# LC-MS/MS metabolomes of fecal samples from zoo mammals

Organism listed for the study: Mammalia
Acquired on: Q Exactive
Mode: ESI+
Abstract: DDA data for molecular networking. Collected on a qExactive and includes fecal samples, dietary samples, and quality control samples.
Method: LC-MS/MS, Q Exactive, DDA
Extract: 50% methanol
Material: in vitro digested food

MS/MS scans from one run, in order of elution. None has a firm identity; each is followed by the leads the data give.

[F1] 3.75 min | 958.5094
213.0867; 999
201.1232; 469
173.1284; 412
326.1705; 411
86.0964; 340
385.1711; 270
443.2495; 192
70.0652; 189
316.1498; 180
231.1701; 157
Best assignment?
Best ion formula, uncertain: C42H72N9O16+. Estimated probability 0.78.
Annotated peaks: m/z 70.0652 C4H8N+ | m/z 86.0964 C5H12N+ | m/z 173.1284 C8H17N2O2+ | m/z 201.1232 C9H17N2O3+ | m/z 213.0867 C9H13N2O4+ | m/z 231.1701 C11H23N2O3+ | m/z 316.1498 C13H22N3O6+ | m/z 326.1705 C15H24N3O5+

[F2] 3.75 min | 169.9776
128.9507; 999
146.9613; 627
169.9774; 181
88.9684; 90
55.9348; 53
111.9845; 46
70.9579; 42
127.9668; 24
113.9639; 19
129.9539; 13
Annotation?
Reads as inorganic or metal-containing ion. Estimated probability 0.80.

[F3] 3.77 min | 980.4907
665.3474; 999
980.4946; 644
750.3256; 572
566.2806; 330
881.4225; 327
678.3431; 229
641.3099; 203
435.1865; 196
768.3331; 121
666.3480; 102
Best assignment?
Best ion formula, uncertain: C42H71N9NaO16+. Estimated probability 0.61.

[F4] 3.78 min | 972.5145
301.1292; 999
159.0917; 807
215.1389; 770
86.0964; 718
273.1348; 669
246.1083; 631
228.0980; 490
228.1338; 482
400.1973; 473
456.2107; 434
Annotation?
Best ion formula, uncertain: C45H70N11O13+. Estimated probability 0.59.
Annotated peaks: m/z 86.0964 C5H12N+ | m/z 159.0917 C10H11N2+ | m/z 215.1389 C10H19N2O3+ | m/z 228.0980 C9H14N3O4+ | m/z 228.1338 C10H18N3O3+ | m/z 246.1083 C9H16N3O5+ | m/z 273.1348 C14H17N4O2+ | m/z 456.2107 C20H26N9O4+

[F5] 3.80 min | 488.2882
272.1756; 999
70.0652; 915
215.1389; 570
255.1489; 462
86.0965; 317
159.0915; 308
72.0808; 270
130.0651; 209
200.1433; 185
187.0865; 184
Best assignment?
Best ion formula, uncertain: C25H38N5O5+. This scan alone may not settle the call. Estimated probability 0.70.
Annotated peaks: m/z 70.0652 C4H8N+ | m/z 72.0808 C4H10N+ | m/z 86.0965 C5H12N+ | m/z 130.0651 C9H8N+ | m/z 159.0915 C10H11N2+ | m/z 187.0865 C11H11N2O+ | m/z 200.1433 C14H18N+ | m/z 215.1389 C10H19N2O3+ | m/z 255.1489 C16H19N2O+ | m/z 272.1756 C16H22N3O+

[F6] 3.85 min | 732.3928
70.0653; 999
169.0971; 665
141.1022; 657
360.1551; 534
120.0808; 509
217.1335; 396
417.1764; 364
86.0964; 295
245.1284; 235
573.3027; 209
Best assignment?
Tentatively CCC(C)C(NC(=O)CNC(=O)C(CC(=O)O)NC(=O)C(Cc1ccccc1)NC(=O)C1CCCN1C(=O)C(C)N)C(=O)NC(CC(C)C)C(=O)O or a related isomer (C35H53N7O10, [M+H]+). Class: Polypeptides. Estimated probability 0.52.
Annotated peaks: m/z 70.0653 C4H8N+ | m/z 86.0964 C5H12N+ | m/z 120.0808 C8H10N+ | m/z 141.1022 C7H13N2O+ | m/z 169.0971 C8H13N2O2+ | m/z 217.1335 C13H17N2O+ | m/z 245.1284 C14H17N2O2+ | m/z 360.1551 C18H22N3O5+ | m/z 573.3027 C28H41N6O7+
Candidates for C35H53N7O10 [M+H]+, with the chance of each: CCC(C)C(NC(=O)CNC(=O)C(CC(=O)O)NC(=O)C(Cc1ccccc1)NC(=O)C1CCCN1C(=O)C(C)N)C(=O)NC(CC(C)C)C(=O)O (23%) | none of these (77%)

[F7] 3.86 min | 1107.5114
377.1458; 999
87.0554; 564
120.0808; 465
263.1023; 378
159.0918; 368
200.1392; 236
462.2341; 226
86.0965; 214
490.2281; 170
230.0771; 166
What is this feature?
By mass alone: 159.0918 C10H11N2+, 120.0808 C8H10N+, 87.0554 C3H7N2O+, 86.0965 C5H12N+.

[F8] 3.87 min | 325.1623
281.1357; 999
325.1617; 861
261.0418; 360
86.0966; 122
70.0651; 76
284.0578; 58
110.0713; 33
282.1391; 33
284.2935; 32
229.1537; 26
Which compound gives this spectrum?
By mass alone: 86.0966 C5H12N+, 70.0651 C4H8N+.

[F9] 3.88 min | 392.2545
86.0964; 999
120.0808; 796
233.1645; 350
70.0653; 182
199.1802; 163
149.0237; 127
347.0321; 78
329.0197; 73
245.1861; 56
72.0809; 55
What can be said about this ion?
Tentatively Leu-Phe-Ile, CCC(C)C(NC(=O)C(Cc1ccccc1)NC(=O)C(N)CC(C)C)C(=O)O or a related isomer (C21H33N3O4, [M+H]+). Estimated probability 0.53.
Annotated peaks: m/z 70.0653 C4H8N+ | m/z 72.0809 C4H10N+ | m/z 86.0964 C5H12N+ | m/z 120.0808 C8H10N+ | m/z 149.0237 C8H5O3+ | m/z 199.1802 C11H23N2O+ | m/z 233.1645 C14H21N2O+ | m/z 245.1861 C12H25N2O3+
Candidates for C21H33N3O4 [M+H]+, with the chance of each: Ile-Phe-Ile, CCC(C)C(N)C(=O)NC(Cc1ccccc1)C(=O)NC(C(=O)O)C(C)CC (9%) | Leu-Phe-Ile, CCC(C)C(NC(=O)C(Cc1ccccc1)NC(=O)C(N)CC(C)C)C(=O)O (7%) | Leu-Phe-Leu, CC(C)CC(N)C(=O)NC(Cc1ccccc1)C(=O)NC(CC(C)C)C(=O)O (5%) | Ile-Phe-Leu, CCC(C)C(N)C(=O)NC(Cc1ccccc1)C(=O)NC(CC(C)C)C(=O)O (3%) | none of these (76%)

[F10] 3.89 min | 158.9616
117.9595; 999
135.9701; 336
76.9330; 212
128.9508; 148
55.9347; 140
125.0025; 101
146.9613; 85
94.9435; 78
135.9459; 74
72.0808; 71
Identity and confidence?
Reads as inorganic or metal-containing ion. Estimated probability 0.80.

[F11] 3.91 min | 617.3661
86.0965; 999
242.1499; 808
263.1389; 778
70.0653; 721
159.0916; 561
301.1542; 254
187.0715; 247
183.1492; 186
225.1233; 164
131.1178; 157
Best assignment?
By mass alone: 159.0916 C10H11N2+, 131.1178 C6H15N2O+, 86.0965 C5H12N+, 70.0653 C4H8N+. Tentative formulas, best first: C31H49N6O7+ 0.12.

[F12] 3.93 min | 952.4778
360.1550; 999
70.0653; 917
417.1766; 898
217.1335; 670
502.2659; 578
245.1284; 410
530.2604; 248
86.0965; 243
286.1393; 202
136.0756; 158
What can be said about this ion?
C46H66N9O13+; most likely C46H65N9O13 as [M+H]+. No structure assigned. Estimated probability 0.86.
Annotated peaks: m/z 70.0653 C4H8N+ | m/z 86.0965 C5H12N+ | m/z 136.0756 C8H10NO+ | m/z 217.1335 C13H17N2O+ | m/z 245.1284 C14H17N2O2+ | m/z 286.1393 C12H20N3O5+ | m/z 360.1550 C18H22N3O5+

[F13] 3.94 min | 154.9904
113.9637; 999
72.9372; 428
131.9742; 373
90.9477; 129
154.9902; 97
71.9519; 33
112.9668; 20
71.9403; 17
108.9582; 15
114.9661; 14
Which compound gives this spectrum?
Reads as inorganic or metal-containing ion. Estimated probability 0.80.

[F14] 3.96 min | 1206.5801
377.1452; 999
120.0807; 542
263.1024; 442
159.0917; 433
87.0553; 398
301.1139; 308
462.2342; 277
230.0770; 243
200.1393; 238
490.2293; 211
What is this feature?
Best ion formula, uncertain: C56H80N13O17+. Estimated probability 0.68.
Annotated peaks: m/z 87.0553 C3H7N2O+ | m/z 120.0807 C8H10N+ | m/z 159.0917 C10H11N2+ | m/z 200.1393 C9H18N3O2+ | m/z 230.0770 C8H12N3O5+ | m/z 263.1024 C13H15N2O4+

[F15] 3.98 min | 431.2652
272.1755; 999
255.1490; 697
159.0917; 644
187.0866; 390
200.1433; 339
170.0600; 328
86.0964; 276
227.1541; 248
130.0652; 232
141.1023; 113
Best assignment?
Tentatively CCC(C)C(NC(=O)C(N)Cc1c[nH]c2ccccc12)C(=O)NC(CC(C)C)C(=O)O or a related isomer (C23H34N4O4, [M+H]+). Estimated probability 0.53.
Annotated peaks: m/z 86.0964 C5H12N+ | m/z 130.0652 C9H8N+ | m/z 141.1023 C7H13N2O+ | m/z 159.0917 C10H11N2+ | m/z 170.0600 C11H8NO+ | m/z 187.0866 C11H11N2O+ | m/z 200.1433 C14H18N+ | m/z 227.1541 C15H19N2+ | m/z 255.1490 C16H19N2O+ | m/z 272.1755 C16H22N3O+
Candidates for C23H34N4O4 [M+H]+, with the chance of each: CCC(C)C(NC(=O)C(N)Cc1c[nH]c2ccccc12)C(=O)NC(CC(C)C)C(=O)O (13%) | CCC(C)C(NC(=O)C(CC(C)C)NC(=O)C(N)Cc1c[nH]c2ccccc12)C(=O)O (11%) | CCC(C)C(NC(=O)C(NC(=O)C(N)Cc1c[nH]c2ccccc12)C(C)CC)C(=O)O (9%) | CC(C)CC(NC(=O)C(CC(C)C)NC(=O)C(N)Cc1c[nH]c2ccccc12)C(=O)O (9%) | none of these (58%)
